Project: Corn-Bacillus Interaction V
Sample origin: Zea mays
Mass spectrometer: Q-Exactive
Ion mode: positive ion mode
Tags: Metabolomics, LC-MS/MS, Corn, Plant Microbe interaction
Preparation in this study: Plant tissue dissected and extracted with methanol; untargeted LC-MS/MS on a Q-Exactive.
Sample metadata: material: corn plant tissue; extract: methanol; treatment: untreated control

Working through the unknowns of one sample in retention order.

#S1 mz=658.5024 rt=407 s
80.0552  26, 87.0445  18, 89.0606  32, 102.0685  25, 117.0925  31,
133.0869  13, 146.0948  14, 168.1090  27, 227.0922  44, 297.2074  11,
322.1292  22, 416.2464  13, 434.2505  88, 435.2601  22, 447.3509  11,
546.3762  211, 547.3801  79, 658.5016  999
No confident match or formula.

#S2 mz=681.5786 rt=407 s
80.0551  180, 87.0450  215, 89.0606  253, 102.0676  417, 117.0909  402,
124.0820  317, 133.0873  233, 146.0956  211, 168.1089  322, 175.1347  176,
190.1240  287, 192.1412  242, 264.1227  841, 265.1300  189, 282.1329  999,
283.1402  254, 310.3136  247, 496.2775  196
Unassigned.

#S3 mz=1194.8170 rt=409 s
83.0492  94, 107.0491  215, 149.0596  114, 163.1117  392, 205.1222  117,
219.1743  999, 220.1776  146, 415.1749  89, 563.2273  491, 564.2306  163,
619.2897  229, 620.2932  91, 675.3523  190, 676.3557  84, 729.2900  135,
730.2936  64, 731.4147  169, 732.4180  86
Likely Antioxidant 1010, CC(C)(C)c1cc(CCC(=O)OCC(COC(=O)CCc2cc(C(C)(C)C)c(O)c(C(C)(C)C)c2)(COC(=O)CCc2cc(C(C)(C)C)c(O)c(C(C)(C)C)c2)COC(=O)CCc2cc(C(C)(C)C)c(O)c(C(C)(C)C)c2)cc(C(C)(C)C)c1O (C73H108O12, [M+NH4]+).
Chance of each structure for C73H108O12 [M+NH4]+: 0.84 Antioxidant 1010, CC(C)(C)c1cc(CCC(=O)OCC(COC(=O)CCc2cc(C(C)(C)C)c(O)c(C(C)(C)C)c2)(COC(=O)CCc2cc(C(C)(C)C)c(O)c(C(C)(C)C)c2)COC(=O)CCc2cc(C(C)(C)C)c(O)c(C(C)(C)C)c2)cc(C(C)(C)C)c1O | 0.16 something else
Peak formulas, by exact mass: 731.4147 C44H59O9+ | 729.2900 C41H45O12+ | 675.3523 C40H51O9+ | 415.1749 C23H27O7+ | 219.1743 C15H23O+ (*Cc1cc(C(C)(C)C)c(O)c(C(C)(C)C)c1) | 205.1222 C13H17O2+ | 163.1117 C11H15O+ | 149.0596 C9H9O2+ | 107.0491 C7H7O+ hydroxybenzyl | 83.0492 C5H7O+

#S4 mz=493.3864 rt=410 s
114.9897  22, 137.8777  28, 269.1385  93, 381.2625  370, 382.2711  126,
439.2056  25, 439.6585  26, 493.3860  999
C28H54NaO5+; most likely C28H54O5 as [M+Na]+. No structure assigned.
Chance of each structure for C28H54O5 [M+Na]+: 0.21 2-ethylhexyl 6-[6-(2-ethylhexoxy)-6-oxohexoxy]hexanoate, CCCCC(CC)COC(=O)CCCCCOCCCCCC(=O)OCC(CC)CCCC | 0.03 CCCCC(CC)COC(=O)CC(OCC(CC)CCCC)C(=O)OCC(CC)CCCC (in silico) | 0.76 something else
Peak formulas, by exact mass: 493.3860 precursor | 381.2625 C20H38NaO5+

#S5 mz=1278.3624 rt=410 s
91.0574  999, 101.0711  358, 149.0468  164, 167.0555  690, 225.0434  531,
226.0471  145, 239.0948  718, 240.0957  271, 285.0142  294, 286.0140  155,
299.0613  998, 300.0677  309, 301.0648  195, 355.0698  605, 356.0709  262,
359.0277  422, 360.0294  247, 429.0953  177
Reads as siloxane background ion.

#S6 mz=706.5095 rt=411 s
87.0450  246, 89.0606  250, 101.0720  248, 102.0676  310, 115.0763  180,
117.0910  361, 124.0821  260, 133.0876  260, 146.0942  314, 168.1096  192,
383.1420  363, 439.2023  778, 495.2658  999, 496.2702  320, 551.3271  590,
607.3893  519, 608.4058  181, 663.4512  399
Unknown.

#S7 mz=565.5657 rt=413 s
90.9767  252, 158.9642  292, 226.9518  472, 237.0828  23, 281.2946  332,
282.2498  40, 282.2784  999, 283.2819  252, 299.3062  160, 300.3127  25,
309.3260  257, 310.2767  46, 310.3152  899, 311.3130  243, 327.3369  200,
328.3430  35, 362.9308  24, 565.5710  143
[M+H]+ of C36H72N2O2; probably N-[2-(hexadecanoylamino)ethyl]octadecanamide, CCCCCCCCCCCCCCCCCC(=O)NCCNC(=O)CCCCCCCCCCCCCCC or a near isomer. Much of the strong signal is not assigned to this ion.

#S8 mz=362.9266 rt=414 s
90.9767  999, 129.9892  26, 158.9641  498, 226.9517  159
Likely salt cluster ion: C5H5O10Na6+.

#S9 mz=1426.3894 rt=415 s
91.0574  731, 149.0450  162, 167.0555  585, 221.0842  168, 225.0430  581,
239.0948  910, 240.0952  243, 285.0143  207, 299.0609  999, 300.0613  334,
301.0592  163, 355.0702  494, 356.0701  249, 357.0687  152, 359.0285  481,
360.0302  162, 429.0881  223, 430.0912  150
Reads as siloxane background ion.

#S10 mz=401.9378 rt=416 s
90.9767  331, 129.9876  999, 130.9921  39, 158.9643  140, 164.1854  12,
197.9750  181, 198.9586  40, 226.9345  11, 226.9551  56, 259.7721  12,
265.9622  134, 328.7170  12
Reads as inorganic or metal-containing ion.

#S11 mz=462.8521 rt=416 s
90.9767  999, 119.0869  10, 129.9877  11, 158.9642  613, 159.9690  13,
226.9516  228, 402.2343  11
Likely salt cluster ion: C4H8O10Cl2Na6K+.

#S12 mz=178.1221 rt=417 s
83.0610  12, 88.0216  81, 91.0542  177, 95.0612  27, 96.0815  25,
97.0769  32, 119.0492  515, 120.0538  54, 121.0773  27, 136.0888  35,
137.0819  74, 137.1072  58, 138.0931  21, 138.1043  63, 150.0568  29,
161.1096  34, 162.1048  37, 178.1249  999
Formula candidates: C11H16NO+ 0.42. Precursor loses C3H9N to 119.0492.

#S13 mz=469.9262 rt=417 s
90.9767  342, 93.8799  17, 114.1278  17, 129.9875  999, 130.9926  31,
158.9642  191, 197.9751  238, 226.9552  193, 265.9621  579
Reads as inorganic or metal-containing ion.

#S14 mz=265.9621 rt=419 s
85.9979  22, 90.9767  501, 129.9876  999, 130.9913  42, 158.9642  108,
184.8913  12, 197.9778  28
Reads as inorganic or metal-containing ion.

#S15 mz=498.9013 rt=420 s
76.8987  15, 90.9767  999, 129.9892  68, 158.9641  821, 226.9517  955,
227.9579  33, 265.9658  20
Likely salt cluster ion: C7H3O10F6Na6+.
